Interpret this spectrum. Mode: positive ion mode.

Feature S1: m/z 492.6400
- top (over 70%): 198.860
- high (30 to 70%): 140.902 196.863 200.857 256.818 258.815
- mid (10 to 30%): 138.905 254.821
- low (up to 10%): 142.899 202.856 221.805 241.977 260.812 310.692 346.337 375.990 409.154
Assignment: Reads as inorganic or metal-containing ion. Eluted at 156 s.

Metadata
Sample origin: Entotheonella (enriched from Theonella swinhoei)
Mass spectrometer: Q Exactive
Project: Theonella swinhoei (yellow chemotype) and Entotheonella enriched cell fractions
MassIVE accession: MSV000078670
